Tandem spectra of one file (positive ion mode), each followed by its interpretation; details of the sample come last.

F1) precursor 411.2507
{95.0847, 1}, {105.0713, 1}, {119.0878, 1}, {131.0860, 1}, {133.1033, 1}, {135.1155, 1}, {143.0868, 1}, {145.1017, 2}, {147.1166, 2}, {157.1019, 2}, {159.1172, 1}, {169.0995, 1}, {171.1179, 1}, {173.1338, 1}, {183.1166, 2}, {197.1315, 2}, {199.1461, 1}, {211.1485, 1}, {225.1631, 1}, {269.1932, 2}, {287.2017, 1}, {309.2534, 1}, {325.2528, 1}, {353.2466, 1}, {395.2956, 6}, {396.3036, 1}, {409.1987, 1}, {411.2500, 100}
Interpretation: Ion formula probably C24H36NaO4+. Elutes at 368 s.

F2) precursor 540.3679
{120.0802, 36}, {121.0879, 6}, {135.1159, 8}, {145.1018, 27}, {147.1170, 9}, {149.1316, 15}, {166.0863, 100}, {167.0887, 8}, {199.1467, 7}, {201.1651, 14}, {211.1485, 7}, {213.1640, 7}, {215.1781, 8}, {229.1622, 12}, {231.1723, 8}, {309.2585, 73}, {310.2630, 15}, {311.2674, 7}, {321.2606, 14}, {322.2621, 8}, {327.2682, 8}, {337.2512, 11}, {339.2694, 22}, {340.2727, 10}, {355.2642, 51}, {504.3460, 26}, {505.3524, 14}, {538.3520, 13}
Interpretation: Likely formula C33H49NO5 ([M+H]+, ion C33H50NO5+). Likely class: Steroids and steroid derivatives. Elutes at 379 s.
Candidates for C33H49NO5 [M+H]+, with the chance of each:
- Phe-DCA, CC(CCC(=O)NC(Cc1ccccc1)C(=O)O)C1CCC2C3CCC4CC(O)CCC4(C)C3CC(O)C12C 0.27
- not listed 0.73
Fragment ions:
- m/z 504.3460 C33H46NO3+
- m/z 355.2642 C24H35O2+
- m/z 339.2694 C24H35O+
- m/z 337.2512 C24H33O+
- m/z 327.2682 C23H35O+
- m/z 309.2585 C23H33+
- m/z 213.1640 C16H21+
- m/z 211.1485 C16H19+
- m/z 166.0863 C9H12NO2+
- m/z 149.1316 C11H17+
- m/z 147.1170 C11H15+
- m/z 145.1018 C11H13+
- m/z 135.1159 C10H15+
- m/z 120.0802 C8H10N+

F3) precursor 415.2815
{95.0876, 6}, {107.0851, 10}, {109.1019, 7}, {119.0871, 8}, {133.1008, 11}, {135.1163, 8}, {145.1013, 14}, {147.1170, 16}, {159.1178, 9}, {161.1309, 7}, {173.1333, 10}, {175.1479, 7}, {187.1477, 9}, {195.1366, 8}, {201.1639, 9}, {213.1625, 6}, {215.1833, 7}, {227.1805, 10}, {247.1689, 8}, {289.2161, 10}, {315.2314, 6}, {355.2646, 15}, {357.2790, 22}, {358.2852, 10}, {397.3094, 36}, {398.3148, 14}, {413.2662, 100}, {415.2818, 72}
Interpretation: The ion is C24H40NaO4+. Possibly formed in the source. Elutes at 385 s.

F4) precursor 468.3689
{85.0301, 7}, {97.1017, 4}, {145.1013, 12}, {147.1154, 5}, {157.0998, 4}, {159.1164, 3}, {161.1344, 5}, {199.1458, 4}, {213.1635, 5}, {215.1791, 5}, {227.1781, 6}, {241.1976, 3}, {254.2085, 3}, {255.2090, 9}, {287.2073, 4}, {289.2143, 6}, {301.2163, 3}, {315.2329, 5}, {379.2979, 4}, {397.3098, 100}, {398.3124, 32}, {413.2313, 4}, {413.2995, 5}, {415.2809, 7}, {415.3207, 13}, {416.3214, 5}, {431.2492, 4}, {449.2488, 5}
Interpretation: Likely trihydroxycholestanoic acid, CC(CCCC(C)C1CCC2C3C(O)CC4CC(O)CCC4(C)C3CC(O)C12C)C(=O)O or a close isomer (C27H46O5, [M+NH4]+). Likely class: Steroids and steroid derivatives. Elutes at 388 s.
Candidates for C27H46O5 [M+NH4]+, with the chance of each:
- trihydroxycholestanoic acid, CC(CCCC(C)C1CCC2C3C(O)CC4CC(O)CCC4(C)C3CC(O)C12C)C(=O)O 0.28
- CCCC1C(O)C2C(CC(O)C3(C)C(C(C)CCC(=O)O)CCC23)C2(C)CCC(O)CC12 0.11
- 1beta,3alpha,7alpha-trihydroxy-5beta-cholestan-26-oic acid, CC(CCCC(C)C1CCC2C3C(O)CC4CC(O)CC(O)C4(C)C3CCC12C)C(=O)O 0.06
- CC(CCCC(C)C1CC(O)C2C3C(O)CC4CC(O)CCC4(C)C3CCC12C)C(=O)O 0.05
- 3alpha,7alpha,24-trihydroxy-5beta-cholestan-26-oic acid, CC(CCC(O)C(C)C(=O)O)C1CCC2C3C(O)CC4CC(O)CCC4(C)C3CCC12C 0.05
- not listed 0.45
Fragment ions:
- m/z 415.3207 C27H43O3+
- m/z 397.3098 C27H41O2+
- m/z 215.1791 C16H23+
- m/z 213.1635 C16H21+
- m/z 145.1013 C11H13+

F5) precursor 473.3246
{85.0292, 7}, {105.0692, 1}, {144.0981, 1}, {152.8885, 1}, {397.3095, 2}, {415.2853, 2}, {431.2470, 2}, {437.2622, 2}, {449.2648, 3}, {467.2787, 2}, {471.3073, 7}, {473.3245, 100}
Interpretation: Ion formula probably C27H46NaO5+. Elutes at 389 s.

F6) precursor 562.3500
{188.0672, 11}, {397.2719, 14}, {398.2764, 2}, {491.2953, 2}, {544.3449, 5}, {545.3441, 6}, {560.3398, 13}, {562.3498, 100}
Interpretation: The ion is C33H49NNaO5+. This scan alone may not settle the call. Elutes at 400 s.

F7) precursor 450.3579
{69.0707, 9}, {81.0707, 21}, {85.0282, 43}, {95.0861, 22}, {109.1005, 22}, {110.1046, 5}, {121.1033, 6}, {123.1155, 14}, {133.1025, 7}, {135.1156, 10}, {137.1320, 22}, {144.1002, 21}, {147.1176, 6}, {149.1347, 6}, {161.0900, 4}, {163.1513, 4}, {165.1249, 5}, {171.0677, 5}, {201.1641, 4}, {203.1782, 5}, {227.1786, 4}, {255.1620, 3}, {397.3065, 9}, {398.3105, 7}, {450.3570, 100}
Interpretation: Ion formula probably C27H48NO4+. This scan alone may not settle the call. Elutes at 413 s.
Candidates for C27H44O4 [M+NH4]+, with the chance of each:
- Calcitetrol, C=C1C(=CC=C2CCCC3(C)C2CCC3C(C)CCC(O)C(C)(C)O)CC(O)CC1O 0.22
- 1alpha,23S,25-trihydroxycholecalciferol, C=C1C(=CC=C2CCCC3(C)C2CCC3C(C)CC(O)CC(C)(C)O)CC(O)CC1O 0.06
- 3beta,7alpha-Dihydroxy-5-cholestenoate, CC(CCCC(C)C1CCC2C3C(O)C=C4CC(O)CCC4(C)C3CCC12C)C(=O)O 0.04
- not listed 0.68
Fragment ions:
- m/z 450.3570 C27H48NO4+ precursor
- m/z 227.1786 C17H23+
- m/z 201.1641 C15H21+
- m/z 171.0677 C11H9NO+•
- m/z 147.1176 C11H15+
- m/z 137.1320 C10H17+
- m/z 109.1005 C8H13+
- m/z 95.0861 C7H11+
- m/z 85.0282 C4H5O2+
- m/z 81.0707 C6H9+
- m/z 69.0707 C5H9+

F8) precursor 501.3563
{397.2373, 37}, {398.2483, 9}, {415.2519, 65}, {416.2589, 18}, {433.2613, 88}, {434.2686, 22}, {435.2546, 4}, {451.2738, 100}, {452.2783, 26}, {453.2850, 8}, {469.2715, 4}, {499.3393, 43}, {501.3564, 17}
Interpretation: The ion is C29H50NaO5+. Another ion of the same compound would help confirm this. Much of the strong signal is not assigned to this ion. Elutes at 436 s.

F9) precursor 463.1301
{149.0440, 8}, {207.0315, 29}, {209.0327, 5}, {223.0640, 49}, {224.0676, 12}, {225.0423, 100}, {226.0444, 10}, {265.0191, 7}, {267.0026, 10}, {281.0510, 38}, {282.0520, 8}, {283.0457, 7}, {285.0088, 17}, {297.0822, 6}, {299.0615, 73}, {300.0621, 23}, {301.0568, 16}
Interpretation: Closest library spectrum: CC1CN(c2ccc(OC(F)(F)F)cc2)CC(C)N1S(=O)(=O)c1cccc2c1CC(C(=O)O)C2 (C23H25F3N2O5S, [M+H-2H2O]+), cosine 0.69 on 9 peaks; too weak to name it. Elutes at 483 s.

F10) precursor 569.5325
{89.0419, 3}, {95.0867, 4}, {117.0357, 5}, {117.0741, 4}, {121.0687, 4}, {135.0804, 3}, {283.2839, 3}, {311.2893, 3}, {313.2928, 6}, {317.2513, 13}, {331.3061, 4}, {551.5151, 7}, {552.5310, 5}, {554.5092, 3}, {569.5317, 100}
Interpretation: Likely inorganic or metal-containing ion. This scan alone may not settle the call. Elutes at 519 s.

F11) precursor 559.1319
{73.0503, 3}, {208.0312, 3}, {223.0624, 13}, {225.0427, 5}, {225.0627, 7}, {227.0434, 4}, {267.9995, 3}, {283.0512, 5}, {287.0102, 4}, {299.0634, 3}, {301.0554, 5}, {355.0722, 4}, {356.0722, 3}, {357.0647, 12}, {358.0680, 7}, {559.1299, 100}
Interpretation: Likely siloxane background ion. This scan alone may not settle the call. Elutes at 520 s.

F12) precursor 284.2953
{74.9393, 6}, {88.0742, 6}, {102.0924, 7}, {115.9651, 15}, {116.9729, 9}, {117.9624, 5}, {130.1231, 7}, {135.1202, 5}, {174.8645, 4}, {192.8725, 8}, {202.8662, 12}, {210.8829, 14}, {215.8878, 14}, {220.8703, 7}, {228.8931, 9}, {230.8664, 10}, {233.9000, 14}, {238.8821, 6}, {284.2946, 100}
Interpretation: Likely inorganic or metal-containing ion. Elutes at 526 s.

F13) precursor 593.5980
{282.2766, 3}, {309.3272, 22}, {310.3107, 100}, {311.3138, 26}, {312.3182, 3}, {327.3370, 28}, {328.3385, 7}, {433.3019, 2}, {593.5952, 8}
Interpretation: Likely CCCCCCCCCCCCCCCCCC(=O)NCCNC(=O)CCCCCCCCCCCCCCCCC or a close isomer (C38H76N2O2, [M+H]+). Likely class: Fatty Acyls. Elutes at 566 s.
Candidates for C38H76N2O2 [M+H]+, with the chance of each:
- CCCCCCCCCCCCCCCCCC(=O)NCCNC(=O)CCCCCCCCCCCCCCCCC 0.75
- not listed 0.25
Fragment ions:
- m/z 593.5952 C38H77N2O2+ precursor
- m/z 327.3370 C20H43N2O+
- m/z 310.3107 C20H40NO+
- m/z 309.3272 C20H41N2+

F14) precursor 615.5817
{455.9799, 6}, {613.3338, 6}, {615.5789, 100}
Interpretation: Ion formula probably C38H76N2NaO2+. Another ion of the same compound would help confirm this. Elutes at 590 s.

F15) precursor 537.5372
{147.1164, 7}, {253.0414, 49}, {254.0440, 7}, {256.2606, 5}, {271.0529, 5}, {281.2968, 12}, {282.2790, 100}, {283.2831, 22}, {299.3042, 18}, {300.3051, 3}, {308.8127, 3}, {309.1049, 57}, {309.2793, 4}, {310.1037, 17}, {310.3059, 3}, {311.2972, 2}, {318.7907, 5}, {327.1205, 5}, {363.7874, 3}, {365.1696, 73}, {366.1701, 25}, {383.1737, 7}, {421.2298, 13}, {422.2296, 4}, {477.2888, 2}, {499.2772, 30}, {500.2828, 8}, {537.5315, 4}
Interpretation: Likely N-[2-(hexadecanoylamino)ethyl]hexadecanamide, CCCCCCCCCCCCCCCC(=O)NCCNC(=O)CCCCCCCCCCCCCCC or a close isomer (C34H68N2O2, [M+H]+). Much of the strong signal is not assigned to this ion. Elutes at 596 s.

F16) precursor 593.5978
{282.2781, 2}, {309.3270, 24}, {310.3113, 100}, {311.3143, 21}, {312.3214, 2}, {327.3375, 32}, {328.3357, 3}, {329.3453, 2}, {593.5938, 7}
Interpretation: Likely CCCCCCCCCCCCCCCCCC(=O)NCCNC(=O)CCCCCCCCCCCCCCCCC or a close isomer (C38H76N2O2, [M+H]+). Likely class: Fatty Acyls. Elutes at 599 s.
Candidates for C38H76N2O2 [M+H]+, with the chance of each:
- CCCCCCCCCCCCCCCCCC(=O)NCCNC(=O)CCCCCCCCCCCCCCCCC 0.75
- not listed 0.25
Fragment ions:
- m/z 593.5938 C38H77N2O2+ precursor
- m/z 327.3375 C20H43N2O+
- m/z 310.3113 C20H40NO+
- m/z 309.3270 C20H41N2+

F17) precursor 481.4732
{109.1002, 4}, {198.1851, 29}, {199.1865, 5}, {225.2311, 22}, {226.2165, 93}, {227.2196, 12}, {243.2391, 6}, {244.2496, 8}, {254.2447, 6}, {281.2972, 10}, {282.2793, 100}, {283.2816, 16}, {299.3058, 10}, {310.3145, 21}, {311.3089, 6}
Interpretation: Candidate ion formulas, none certain: C30H61N2O2+ 0.35. Elutes at 614 s.

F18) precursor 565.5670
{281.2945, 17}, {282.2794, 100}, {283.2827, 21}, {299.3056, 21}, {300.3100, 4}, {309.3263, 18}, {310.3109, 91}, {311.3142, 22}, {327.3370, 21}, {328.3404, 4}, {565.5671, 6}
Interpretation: Likely N-[2-(hexadecanoylamino)ethyl]octadecanamide, CCCCCCCCCCCCCCCCCC(=O)NCCNC(=O)CCCCCCCCCCCCCCC or a close isomer (C36H72N2O2, [M+H]+). Likely class: Fatty Acyls. Elutes at 618 s.
Candidates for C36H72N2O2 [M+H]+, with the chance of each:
- N-[2-(hexadecanoylamino)ethyl]octadecanamide, CCCCCCCCCCCCCCCCCC(=O)NCCNC(=O)CCCCCCCCCCCCCCC 0.73
- not listed 0.27
Fragment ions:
- m/z 565.5671 C36H73N2O2+ precursor
- m/z 327.3370 C20H43N2O+
- m/z 310.3109 C20H40NO+
- m/z 309.3263 C20H41N2+
- m/z 299.3056 C18H39N2O+
- m/z 282.2794 C18H36NO+
- m/z 281.2945 C18H37N2+

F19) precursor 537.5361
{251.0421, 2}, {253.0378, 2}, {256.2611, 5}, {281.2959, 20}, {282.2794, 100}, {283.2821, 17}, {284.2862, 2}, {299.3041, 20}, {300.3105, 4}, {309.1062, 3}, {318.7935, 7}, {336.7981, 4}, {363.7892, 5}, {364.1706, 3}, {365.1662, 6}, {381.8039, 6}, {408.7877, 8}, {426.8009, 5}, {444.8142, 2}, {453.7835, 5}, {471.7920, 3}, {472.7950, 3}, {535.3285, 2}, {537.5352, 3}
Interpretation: Tentatively N-[2-(hexadecanoylamino)ethyl]hexadecanamide, CCCCCCCCCCCCCCCC(=O)NCCNC(=O)CCCCCCCCCCCCCCC or a related isomer (C34H68N2O2, [M+H]+). Likely class: Fatty Acyls. Elutes at 619 s.
Candidates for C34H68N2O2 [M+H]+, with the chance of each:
- N-[2-(hexadecanoylamino)ethyl]hexadecanamide, CCCCCCCCCCCCCCCC(=O)NCCNC(=O)CCCCCCCCCCCCCCC 0.65
- not listed 0.35
Fragment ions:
- m/z 537.5352 C34H69N2O2+ precursor
- m/z 282.2794 C18H36NO+
- m/z 281.2959 C18H37N2+

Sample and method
Source: Acinonyx jubatus
Instrument: maXis
Preparation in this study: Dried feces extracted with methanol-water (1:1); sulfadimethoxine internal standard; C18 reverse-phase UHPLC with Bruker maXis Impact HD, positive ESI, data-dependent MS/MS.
Sample: material: feces; method: C18 positive ESI maXis; time: DAY 6; treatment: diet change to new meat diet; health: healthy
Dataset: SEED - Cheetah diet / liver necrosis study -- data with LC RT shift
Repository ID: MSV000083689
